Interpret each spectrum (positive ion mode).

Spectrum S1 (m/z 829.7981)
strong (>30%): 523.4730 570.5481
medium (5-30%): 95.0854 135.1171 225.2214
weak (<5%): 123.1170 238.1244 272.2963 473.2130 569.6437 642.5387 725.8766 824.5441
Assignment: Fragments with one fitting formula: 135.1171 C10H15+, 95.0854 C7H11+. Retention time: 1657 s.

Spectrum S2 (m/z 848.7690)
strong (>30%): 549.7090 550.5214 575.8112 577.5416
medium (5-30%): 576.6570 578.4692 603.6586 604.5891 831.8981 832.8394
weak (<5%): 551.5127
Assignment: Tentative composition C53H102NO6+. Retention time: 1659 s.

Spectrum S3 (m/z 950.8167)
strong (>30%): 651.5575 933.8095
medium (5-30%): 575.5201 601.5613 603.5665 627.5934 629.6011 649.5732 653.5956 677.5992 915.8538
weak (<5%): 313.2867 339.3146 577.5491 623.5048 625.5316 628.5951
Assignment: Ion formula C61H108NO6+; adduct and structure open. A better scan would help confirm this. Retention time: 1659 s.

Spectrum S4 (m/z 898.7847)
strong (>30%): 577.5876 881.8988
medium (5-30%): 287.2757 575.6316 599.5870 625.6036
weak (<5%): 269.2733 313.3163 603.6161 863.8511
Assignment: Tentative composition C57H104NO6+. Retention time: 1660 s.

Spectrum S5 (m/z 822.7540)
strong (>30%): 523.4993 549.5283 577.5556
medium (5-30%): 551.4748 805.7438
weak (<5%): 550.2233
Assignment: Ion formula C51H100NO6+; adduct and structure open. A better scan would help confirm this. Retention time: 1660 s.

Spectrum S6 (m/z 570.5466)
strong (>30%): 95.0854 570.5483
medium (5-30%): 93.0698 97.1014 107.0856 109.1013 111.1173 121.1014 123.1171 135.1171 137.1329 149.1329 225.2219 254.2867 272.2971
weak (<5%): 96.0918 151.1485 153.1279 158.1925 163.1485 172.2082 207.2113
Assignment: Tentative composition C35H72NO4+. A better scan would help confirm this. Confidence 0.61. Retention time: 1661 s.
Annotated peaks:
  m/z 93.0698 C7H9+
  m/z 95.0854 C7H11+
  m/z 97.1014 C7H13+
  m/z 107.0856 C8H11+
  m/z 109.1013 C8H13+
  m/z 111.1173 C8H15+
  m/z 121.1014 C9H13+
  m/z 123.1171 C9H15+
  m/z 135.1171 C10H15+
  m/z 137.1329 C10H17+
  m/z 149.1329 C11H17+
  m/z 151.1485 C11H19+
  m/z 153.1279 C10H17O+
  m/z 163.1485 C12H19+
  m/z 207.2113 C15H27+
  m/z 225.2219 C15H29O+
  m/z 570.5483 precursor

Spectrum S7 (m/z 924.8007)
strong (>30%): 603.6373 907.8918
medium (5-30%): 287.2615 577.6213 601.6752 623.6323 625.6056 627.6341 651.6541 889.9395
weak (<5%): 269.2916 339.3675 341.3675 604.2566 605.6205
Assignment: Tentative composition C59H106NO6+. Retention time: 1662 s.

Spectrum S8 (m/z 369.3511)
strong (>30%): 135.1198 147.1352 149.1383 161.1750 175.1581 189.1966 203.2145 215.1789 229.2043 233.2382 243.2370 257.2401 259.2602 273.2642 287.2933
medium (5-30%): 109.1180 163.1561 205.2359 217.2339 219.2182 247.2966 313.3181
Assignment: Tentative composition C27H45+. A better scan would help confirm this. Much of the strong signal is not assigned to this ion. Retention time: 1664 s.

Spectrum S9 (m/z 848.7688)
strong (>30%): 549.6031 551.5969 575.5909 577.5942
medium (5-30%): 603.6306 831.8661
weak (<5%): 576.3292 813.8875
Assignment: Tentative composition C53H102NO6+. A better scan would help confirm this. Retention time: 1668 s.

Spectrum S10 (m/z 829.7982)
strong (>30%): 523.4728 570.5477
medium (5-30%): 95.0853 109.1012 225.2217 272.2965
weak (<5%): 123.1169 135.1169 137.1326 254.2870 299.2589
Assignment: Fragments with one fitting formula: 109.1012 C8H13+, 95.0853 C7H11+. Retention time: 1668 s.

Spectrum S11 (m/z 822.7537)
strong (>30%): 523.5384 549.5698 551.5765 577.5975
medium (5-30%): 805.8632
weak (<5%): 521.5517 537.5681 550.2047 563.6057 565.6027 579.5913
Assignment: Ion formula C51H100NO6+; adduct and structure open. A better scan would help confirm this. Retention time: 1670 s.

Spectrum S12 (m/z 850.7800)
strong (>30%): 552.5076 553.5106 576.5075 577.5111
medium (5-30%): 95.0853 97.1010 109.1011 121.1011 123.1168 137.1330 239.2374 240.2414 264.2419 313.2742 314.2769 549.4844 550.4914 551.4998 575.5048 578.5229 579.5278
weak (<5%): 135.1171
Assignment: Tentative composition C53H102NO6+. What was isolated is the M+2 isotope of that ion. Retention time: 1672 s.

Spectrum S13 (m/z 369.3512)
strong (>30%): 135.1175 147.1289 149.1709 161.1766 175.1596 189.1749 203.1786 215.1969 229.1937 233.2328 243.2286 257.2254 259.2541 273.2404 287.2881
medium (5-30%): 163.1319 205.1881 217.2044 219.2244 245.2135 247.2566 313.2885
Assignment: Tentative composition C27H45+. A better scan would help confirm this. Much of the strong signal is not assigned to this ion. Retention time: 1675 s.

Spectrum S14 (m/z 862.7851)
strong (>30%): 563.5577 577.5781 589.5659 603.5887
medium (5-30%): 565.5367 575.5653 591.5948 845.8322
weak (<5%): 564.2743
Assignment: Ion formula C54H104NO6+; adduct and structure open. A better scan would help confirm this. Retention time: 1677 s.

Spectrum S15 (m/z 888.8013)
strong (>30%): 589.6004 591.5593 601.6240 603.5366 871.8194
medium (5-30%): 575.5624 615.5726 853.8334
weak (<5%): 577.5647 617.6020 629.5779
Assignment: Ion formula C56H106NO6+; adduct and structure open. A better scan would help confirm this. Retention time: 1678 s.

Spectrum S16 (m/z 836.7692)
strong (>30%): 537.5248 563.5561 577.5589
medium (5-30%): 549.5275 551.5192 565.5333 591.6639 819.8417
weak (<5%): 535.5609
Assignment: Tentative composition C52H102NO6+. Confidence 0.64. Retention time: 1679 s.
Annotated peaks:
  m/z 537.5248 C35H69O3+
  m/z 549.5275 C36H69O3+
  m/z 577.5589 C38H73O3+

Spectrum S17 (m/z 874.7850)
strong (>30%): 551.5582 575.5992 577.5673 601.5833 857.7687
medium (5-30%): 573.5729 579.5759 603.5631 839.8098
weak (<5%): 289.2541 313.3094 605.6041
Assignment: Tentative composition C55H104NO6+. Retention time: 1681 s.

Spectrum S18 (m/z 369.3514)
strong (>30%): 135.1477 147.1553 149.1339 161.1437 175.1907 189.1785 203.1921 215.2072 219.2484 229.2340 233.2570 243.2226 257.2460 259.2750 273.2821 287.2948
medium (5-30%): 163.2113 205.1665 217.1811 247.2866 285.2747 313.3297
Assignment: Ion formula C27H45+; adduct and structure open. A better scan would help confirm this. Much of the strong signal is not assigned to this ion. Retention time: 1683 s.

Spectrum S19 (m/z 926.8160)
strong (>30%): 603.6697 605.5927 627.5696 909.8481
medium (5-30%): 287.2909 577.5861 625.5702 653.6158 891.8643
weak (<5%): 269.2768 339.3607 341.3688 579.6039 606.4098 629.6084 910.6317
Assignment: Ion formula C59H108NO6+; adduct and structure open. Class: Glycerolipids. A better scan would help confirm this. Confidence 0.93. Retention time: 1685 s.
Annotated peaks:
  m/z 339.3607 C23H47O+
  m/z 605.5927 C43H75N+•
  m/z 627.5696 C42H75O3+

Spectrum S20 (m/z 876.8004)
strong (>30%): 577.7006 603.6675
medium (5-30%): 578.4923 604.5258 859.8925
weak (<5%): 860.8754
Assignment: Ion formula C55H106NO6+; adduct and structure open. A better scan would help confirm this. Much of the strong signal is not assigned to this ion. Retention time: 1687 s.

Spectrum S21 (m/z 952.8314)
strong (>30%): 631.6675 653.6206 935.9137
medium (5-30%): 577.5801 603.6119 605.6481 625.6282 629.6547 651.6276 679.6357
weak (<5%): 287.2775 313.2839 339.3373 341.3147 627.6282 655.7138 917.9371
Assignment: Tentative composition C61H110NO6+. A better scan would help confirm this. Retention time: 1688 s.

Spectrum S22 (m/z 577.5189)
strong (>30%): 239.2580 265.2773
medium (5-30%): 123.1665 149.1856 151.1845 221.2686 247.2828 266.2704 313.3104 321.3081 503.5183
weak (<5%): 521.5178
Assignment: Ion formula C37H69O4+; adduct and structure open. A better scan would help confirm this. Retention time: 1690 s.

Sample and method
Organism: Homo sapiens
Instrument: LTQ Velos ETD
Sample: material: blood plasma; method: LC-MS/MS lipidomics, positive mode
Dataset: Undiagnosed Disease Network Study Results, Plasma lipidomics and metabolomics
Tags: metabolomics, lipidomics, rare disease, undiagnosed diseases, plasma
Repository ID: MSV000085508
